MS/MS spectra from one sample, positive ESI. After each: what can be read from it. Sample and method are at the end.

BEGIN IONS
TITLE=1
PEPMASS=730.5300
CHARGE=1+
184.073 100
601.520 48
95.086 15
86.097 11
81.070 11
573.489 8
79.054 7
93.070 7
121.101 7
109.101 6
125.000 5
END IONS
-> By mass alone: 121.101 C9H13+, 109.101 C8H13+, 95.086 C7H11+, 93.070 C7H9+, 86.097 C5H12N+, 81.070 C6H9+, 79.054 C6H7+. Retention time: 334 s.

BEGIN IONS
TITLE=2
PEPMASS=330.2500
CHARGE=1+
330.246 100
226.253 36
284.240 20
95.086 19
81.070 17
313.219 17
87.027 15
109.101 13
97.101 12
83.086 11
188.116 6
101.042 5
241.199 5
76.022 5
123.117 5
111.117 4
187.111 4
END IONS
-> By mass alone: 123.117 C9H15+, 111.117 C8H15+, 109.101 C8H13+, 97.101 C7H13+, 95.086 C7H11+, 83.086 C6H11+, 81.070 C6H9+. Retention time: 326 s.

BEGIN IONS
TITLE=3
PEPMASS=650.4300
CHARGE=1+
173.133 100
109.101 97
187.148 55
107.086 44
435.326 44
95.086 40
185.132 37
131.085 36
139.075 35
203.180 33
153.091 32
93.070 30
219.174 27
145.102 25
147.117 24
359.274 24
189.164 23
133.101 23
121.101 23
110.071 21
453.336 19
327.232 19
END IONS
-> Likely formula C36H56O9 ([M+NH4]+, ion C36H60NO9+). Class: Prenol lipids. Estimated probability 0.84. Retention time: 271 s.
Fragment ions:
  m/z 93.070 C7H9+
  m/z 95.086 C7H11+
  m/z 107.086 C8H11+
  m/z 109.101 C8H13+
  m/z 121.101 C9H13+
  m/z 131.085 C10H11+
  m/z 133.101 C10H13+
  m/z 139.075 C8H11O2+
  m/z 145.102 C11H13+
  m/z 147.117 C11H15+
  m/z 153.091 C9H13O2+
  m/z 173.133 C13H17+
  m/z 185.132 C14H17+
  m/z 187.148 C14H19+
  m/z 189.164 C14H21+
  m/z 203.180 C15H23+
  m/z 219.174 C15H23O+
  m/z 327.232 C22H31O2+
  m/z 453.336 C30H45O3+

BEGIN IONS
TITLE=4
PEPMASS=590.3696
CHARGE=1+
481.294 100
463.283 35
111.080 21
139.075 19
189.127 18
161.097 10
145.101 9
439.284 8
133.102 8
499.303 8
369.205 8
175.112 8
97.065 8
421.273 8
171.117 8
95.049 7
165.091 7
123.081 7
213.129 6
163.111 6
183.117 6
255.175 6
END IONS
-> [M+NH4]+ of C33H48O8; best candidate, uncertain: CCC(=O)OC(C)(C)C=CC(=O)C(C)(O)C1C(O)CC2(C)C3CC=C4C(CC(O)C(=O)C4(C)C)C3(C)C(=O)CC12C. Class: Steroids and steroid derivatives. Estimated probability 0.59. Retention time: 284 s.
Possible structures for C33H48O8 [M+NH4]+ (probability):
  0.59 CCC(=O)OC(C)(C)C=CC(=O)C(C)(O)C1C(O)CC2(C)C3CC=C4C(CC(O)C(=O)C4(C)C)C3(C)C(=O)CC12C
  0.41 other
Fragment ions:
  m/z 95.049 C6H7O+
  m/z 97.065 C6H9O+
  m/z 111.080 C7H11O+
  m/z 123.081 C8H11O+
  m/z 133.102 C10H13+
  m/z 139.075 C8H11O2+
  m/z 145.101 C11H13+
  m/z 161.097 C11H13O+
  m/z 163.111 C11H15O+
  m/z 165.091 C10H13O2+
  m/z 171.117 C13H15+
  m/z 175.112 C12H15O+
  m/z 183.117 C14H15+
  m/z 189.127 C13H17O+
  m/z 255.175 C18H23O+
  m/z 369.205 C23H29O4+
  m/z 439.284 C28H39O4+
  m/z 463.283 C30H39O4+
  m/z 481.294 C30H41O5+

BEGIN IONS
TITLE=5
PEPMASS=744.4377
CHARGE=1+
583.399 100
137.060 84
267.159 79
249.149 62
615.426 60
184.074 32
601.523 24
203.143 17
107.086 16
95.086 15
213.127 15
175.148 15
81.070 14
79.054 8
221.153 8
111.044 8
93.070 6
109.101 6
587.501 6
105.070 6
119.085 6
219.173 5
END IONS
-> By mass alone: 119.085 C9H11+, 111.044 C6H7O2+, 109.101 C8H13+, 107.086 C8H11+, 105.070 C8H9+, 95.086 C7H11+, 93.070 C7H9+, 81.070 C6H9+, 79.054 C6H7+. Retention time: 347 s.

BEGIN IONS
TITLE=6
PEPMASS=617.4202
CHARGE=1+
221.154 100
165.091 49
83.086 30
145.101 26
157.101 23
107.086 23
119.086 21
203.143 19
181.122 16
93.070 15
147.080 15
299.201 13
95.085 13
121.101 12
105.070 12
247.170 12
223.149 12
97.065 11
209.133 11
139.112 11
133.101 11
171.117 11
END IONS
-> Likely formula C40H56O5 ([M+H]+, ion C40H57O5+). Class: Prenol lipids. Estimated probability 0.88. Retention time: 338 s.
Fragment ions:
  m/z 83.086 C6H11+
  m/z 93.070 C7H9+
  m/z 95.085 C7H11+
  m/z 97.065 C6H9O+
  m/z 105.070 C8H9+
  m/z 107.086 C8H11+
  m/z 119.086 C9H11+
  m/z 121.101 C9H13+
  m/z 133.101 C10H13+
  m/z 139.112 C9H15O+
  m/z 145.101 C11H13+
  m/z 147.080 C10H11O+
  m/z 157.101 C12H13+
  m/z 165.091 C10H13O2+
  m/z 171.117 C13H15+
  m/z 181.122 C11H17O2+
  m/z 203.143 C14H19O+
  m/z 209.133 C16H17+
  m/z 221.154 C14H21O2+
  m/z 223.149 C17H19+
  m/z 247.170 C16H23O2+
  m/z 299.201 C20H27O2+

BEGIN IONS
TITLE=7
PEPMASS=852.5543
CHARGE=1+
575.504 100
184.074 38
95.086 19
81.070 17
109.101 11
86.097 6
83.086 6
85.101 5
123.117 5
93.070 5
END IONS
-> By mass alone: 123.117 C9H15+, 109.101 C8H13+, 95.086 C7H11+, 93.070 C7H9+, 86.097 C5H12N+, 85.101 C6H13+, 83.086 C6H11+, 81.070 C6H9+. Retention time: 328 s.

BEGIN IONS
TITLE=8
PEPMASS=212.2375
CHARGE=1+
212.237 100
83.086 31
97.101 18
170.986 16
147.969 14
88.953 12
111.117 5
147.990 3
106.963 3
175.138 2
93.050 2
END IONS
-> Tentative composition C14H30N+. This spectrum alone may not be enough to confirm it. Estimated probability 0.83. Retention time: 287 s.
Fragment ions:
  m/z 83.086 C6H11+
  m/z 97.101 C7H13+
  m/z 111.117 C8H15+
  m/z 212.237 C14H30N+ (precursor)

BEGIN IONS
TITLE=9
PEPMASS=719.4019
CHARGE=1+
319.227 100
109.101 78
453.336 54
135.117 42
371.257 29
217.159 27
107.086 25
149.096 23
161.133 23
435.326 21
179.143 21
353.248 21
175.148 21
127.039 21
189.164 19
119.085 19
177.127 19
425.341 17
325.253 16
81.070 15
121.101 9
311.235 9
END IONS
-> Tentative composition C39H59O12+. Another ion of the same compound would help confirm this. Estimated probability 0.90. Retention time: 254 s.
Fragment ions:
  m/z 81.070 C6H9+
  m/z 107.086 C8H11+
  m/z 109.101 C8H13+
  m/z 119.085 C9H11+
  m/z 121.101 C9H13+
  m/z 127.039 C6H7O3+
  m/z 135.117 C10H15+
  m/z 149.096 C10H13O+
  m/z 161.133 C12H17+
  m/z 175.148 C13H19+
  m/z 177.127 C12H17O+
  m/z 179.143 C12H19O+
  m/z 189.164 C14H21+
  m/z 217.159 C15H21O+
  m/z 319.227 C20H31O3+
  m/z 325.253 C23H33O+
  m/z 353.248 C24H33O2+
  m/z 371.257 C24H35O3+
  m/z 425.341 C29H45O2+
  m/z 435.326 C30H43O2+
  m/z 453.336 C30H45O3+

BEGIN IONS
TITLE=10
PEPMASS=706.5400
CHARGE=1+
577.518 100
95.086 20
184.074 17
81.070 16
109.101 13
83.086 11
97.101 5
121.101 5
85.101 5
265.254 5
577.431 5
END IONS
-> Likely formula C38H73O8P ([M+NH4]+, ion C38H77NO8P+). Estimated probability 0.75. Retention time: 339 s.
Possible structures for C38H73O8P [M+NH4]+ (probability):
  0.30 CCCCCCCCC=CCCCCCCCC(=O)OC(COC(=O)CCCCCCCCCCCCCCC)COP(=O)(O)OC
  0.04 CCCCCCCCCC=CCCCCCCCC(=O)OC(COC(=O)CCCCCCCCCCCCCC)COP(=O)(O)OC
  0.03 CCCCCCCC=CCCCCCCCC(=O)OC(COC(=O)CCCCCCCCCCCCCCCC)COP(=O)(O)OC
  0.03 CCCCCCCCC=CCCCCCCCCCC(=O)OC(COC(=O)CCCCCCCCCCCCC)COP(=O)(O)OC
  0.03 CCCCCCCCC=CCCCCCCCC(=O)OCC(COP(=O)(O)OC)OC(=O)CCCCCCCCCCCCCCC (in silico)
  0.57 other
Fragment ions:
  m/z 81.070 C6H9+
  m/z 83.086 C6H11+
  m/z 85.101 C6H13+
  m/z 95.086 C7H11+
  m/z 97.101 C7H13+
  m/z 109.101 C8H13+
  m/z 121.101 C9H13+
  m/z 184.074 C5H15NO4P+
  m/z 265.254 C18H33O+
  m/z 577.518 C37H69O4+

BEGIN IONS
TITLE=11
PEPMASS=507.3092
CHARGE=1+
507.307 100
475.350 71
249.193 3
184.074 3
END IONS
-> Ion formula C30H44NaO5+; adduct and structure open. Another ion of the same compound would help confirm this. Retention time: 299 s.

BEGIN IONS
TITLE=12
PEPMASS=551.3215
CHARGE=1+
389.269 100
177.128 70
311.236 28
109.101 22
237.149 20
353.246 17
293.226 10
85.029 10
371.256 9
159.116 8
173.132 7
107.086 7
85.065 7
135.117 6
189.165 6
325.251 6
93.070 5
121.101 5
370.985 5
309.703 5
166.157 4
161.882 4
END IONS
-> Losses from the precursor: C6H10O5 to 389.269. By mass alone: 173.132 C13H17+, 159.116 C12H15+, 135.117 C10H15+, 121.101 C9H13+, 109.101 C8H13+, 107.086 C8H11+, 93.070 C7H9+, 85.065 C5H9O+, 85.029 C4H5O2+. Retention time: 259 s.

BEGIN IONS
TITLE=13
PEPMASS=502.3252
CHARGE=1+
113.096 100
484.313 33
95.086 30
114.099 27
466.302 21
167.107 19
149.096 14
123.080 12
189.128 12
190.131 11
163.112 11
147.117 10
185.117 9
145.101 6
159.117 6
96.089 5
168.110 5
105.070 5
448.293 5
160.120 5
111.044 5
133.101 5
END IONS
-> Tentative composition C30H45O6+. Class: Steroids and steroid derivatives. The selected precursor is its M+1 isotope peak. Estimated probability 0.89. Retention time: 272 s.

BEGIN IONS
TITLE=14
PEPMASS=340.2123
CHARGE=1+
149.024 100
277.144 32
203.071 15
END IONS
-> Tentative composition C18H30NO5+. Class: Benzene and substituted derivatives. Estimated probability 0.86. Retention time: 273 s.
Possible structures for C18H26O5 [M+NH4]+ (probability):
  0.12 6-Hydroxy Monopropylheptylphthalate, CCCC(CCCC(C)O)COC(=O)c1ccccc1C(=O)O
  0.03 2-(9-hydroxydecoxycarbonyl)benzoic acid, CC(O)CCCCCCCCOC(=O)c1ccccc1C(=O)O
  0.85 other
Fragment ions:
  m/z 149.024 C8H5O3+
  m/z 277.144 C16H21O4+ loss of C2H9NO

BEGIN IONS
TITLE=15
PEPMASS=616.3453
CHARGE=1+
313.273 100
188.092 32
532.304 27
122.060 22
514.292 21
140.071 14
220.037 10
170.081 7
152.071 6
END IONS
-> Likely formula C27H54NO12P ([M+H]+, ion C27H55NO12P+). Class: Glycerophospholipids. Estimated probability 0.88. Retention time: 302 s.
Possible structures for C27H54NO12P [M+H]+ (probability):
  0.41 CCCCCCCCCCCCCCCC(=O)OCC(O)COP(=O)(O)OCCNCC1(O)OCC(O)C(O)C1O
  0.13 CCCCCCCCCCCCCCCC(=O)OC(CO)COP(=O)(O)OCCNCC1(O)OCC(O)C(O)C1O
  0.46 other
Fragment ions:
  m/z 122.060 C7H8NO+
  m/z 140.071 C7H10NO2+
  m/z 152.071 C8H10NO2+
  m/z 170.081 C8H12NO3+
  m/z 188.092 C8H14NO4+
  m/z 220.037 C7H11NO5P+
  m/z 313.273 C19H37O3+
  m/z 514.292 C26H45NO7P+
  m/z 532.304 C26H47NO8P+ loss of CH8O4

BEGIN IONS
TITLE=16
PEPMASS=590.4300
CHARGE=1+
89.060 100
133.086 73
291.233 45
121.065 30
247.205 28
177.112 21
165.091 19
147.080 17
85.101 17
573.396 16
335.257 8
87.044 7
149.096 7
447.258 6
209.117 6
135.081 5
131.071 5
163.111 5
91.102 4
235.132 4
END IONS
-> [M+NH4]+ of C31H56O9; a weak lead is CCCCCCCCCc1ccc(OCCOCCOCCOCCOCCOCCOCCOCCO)cc1 or something close to it. Class: Phenol ethers. Estimated probability 0.52. Retention time: 322 s.
Possible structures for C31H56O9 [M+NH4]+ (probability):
  0.30 CCCCCCCCCc1ccc(OCCOCCOCCOCCOCCOCCOCCOCCO)cc1
  0.20 CCCCCCC(C)(C)c1ccc(OCCOCCOCCOCCOCCOCCOCCOCCO)cc1
  0.50 other
Fragment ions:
  m/z 85.101 C6H13+
  m/z 87.044 C4H7O2+
  m/z 121.065 C8H9O+
  m/z 131.071 C6H11O3+
  m/z 135.081 C9H11O+
  m/z 147.080 C10H11O+
  m/z 149.096 C10H13O+
  m/z 163.111 C11H15O+
  m/z 165.091 C10H13O2+
  m/z 209.117 C12H17O3+
  m/z 235.132 C14H19O3+
  m/z 247.205 C17H27O+
  m/z 291.233 C19H31O2+
  m/z 447.258 C22H39O9+

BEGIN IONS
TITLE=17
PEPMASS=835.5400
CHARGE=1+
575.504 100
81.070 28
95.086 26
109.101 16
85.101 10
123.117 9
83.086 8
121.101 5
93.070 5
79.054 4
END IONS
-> By mass alone: 123.117 C9H15+, 109.101 C8H13+, 95.086 C7H11+, 85.101 C6H13+, 83.086 C6H11+, 81.070 C6H9+. Retention time: 313 s.

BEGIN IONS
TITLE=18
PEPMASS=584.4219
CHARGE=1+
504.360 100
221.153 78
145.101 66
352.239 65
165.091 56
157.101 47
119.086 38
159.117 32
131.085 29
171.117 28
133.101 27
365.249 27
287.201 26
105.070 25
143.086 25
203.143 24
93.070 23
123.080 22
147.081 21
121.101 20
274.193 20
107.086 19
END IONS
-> By mass alone: 171.117 C13H15+, 159.117 C12H15+, 157.101 C12H13+, 145.101 C11H13+, 143.086 C11H11+, 133.101 C10H13+, 131.085 C10H11+, 123.080 C8H11O+, 121.101 C9H13+, 119.086 C9H11+, 107.086 C8H11+, 105.070 C8H9+, 93.070 C7H9+. Ranked ion formulas (unconfirmed): C38H54N3O2+ (100% of fragment height). Retention time: 351 s.

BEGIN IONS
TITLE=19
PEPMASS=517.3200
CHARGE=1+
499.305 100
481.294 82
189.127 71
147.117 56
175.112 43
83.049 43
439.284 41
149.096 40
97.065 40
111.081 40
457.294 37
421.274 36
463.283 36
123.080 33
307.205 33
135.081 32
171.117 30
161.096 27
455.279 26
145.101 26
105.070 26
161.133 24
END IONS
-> By mass alone: 171.117 C13H15+, 161.133 C12H17+, 149.096 C10H13O+, 147.117 C11H15+, 145.101 C11H13+, 135.081 C9H11O+, 123.080 C8H11O+, 111.081 C7H11O+, 105.070 C8H9+, 97.065 C6H9O+, 83.049 C5H7O+. Retention time: 265 s.

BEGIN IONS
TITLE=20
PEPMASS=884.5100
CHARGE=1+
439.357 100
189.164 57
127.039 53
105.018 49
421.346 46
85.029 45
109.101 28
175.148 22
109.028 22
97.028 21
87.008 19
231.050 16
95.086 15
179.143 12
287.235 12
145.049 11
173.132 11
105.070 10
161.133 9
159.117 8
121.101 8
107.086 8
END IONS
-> By mass alone: 173.132 C13H17+, 161.133 C12H17+, 159.117 C12H15+, 127.039 C6H7O3+, 121.101 C9H13+, 109.101 C8H13+, 109.028 C6H5O2+, 107.086 C8H11+, 105.070 C8H9+, 105.018 C3H5O4+, 97.028 C5H5O2+, 95.086 C7H11+, 87.008 C3H3O3+, 85.029 C4H5O2+. Retention time: 267 s.

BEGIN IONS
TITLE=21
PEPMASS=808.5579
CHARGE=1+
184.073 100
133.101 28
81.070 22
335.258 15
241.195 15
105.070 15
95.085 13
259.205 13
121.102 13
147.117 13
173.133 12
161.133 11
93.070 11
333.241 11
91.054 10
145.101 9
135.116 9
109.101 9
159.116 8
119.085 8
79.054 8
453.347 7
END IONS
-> By mass alone: 173.133 C13H17+, 161.133 C12H17+, 147.117 C11H15+, 145.101 C11H13+, 133.101 C10H13+, 121.102 C9H13+, 119.085 C9H11+, 109.101 C8H13+, 105.070 C8H9+, 95.085 C7H11+, 93.070 C7H9+, 91.054 C7H7+, 81.070 C6H9+, 79.054 C6H7+. Retention time: 344 s.

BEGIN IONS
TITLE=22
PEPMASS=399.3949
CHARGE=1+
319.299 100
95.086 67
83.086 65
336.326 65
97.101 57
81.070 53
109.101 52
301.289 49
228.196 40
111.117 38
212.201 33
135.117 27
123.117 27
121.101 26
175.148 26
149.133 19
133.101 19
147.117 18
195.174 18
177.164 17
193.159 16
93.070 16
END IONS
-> By mass alone: 149.133 C11H17+, 147.117 C11H15+, 135.117 C10H15+, 133.101 C10H13+, 123.117 C9H15+, 121.101 C9H13+, 111.117 C8H15+, 109.101 C8H13+, 97.101 C7H13+, 95.086 C7H11+, 93.070 C7H9+, 83.086 C6H11+, 81.070 C6H9+. Ranked ion formulas (unconfirmed): C24H51N2O2+ (86% of fragment height). Retention time: 342 s.

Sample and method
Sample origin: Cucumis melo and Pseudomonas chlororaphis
MS platform: Q Exactive
Preparation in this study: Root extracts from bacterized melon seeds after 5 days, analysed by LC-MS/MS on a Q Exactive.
Material: seed root
Setting: root position: inicio
Strain: 3610
Time: 5 days
Dataset: Bacterized roots 3
Accession: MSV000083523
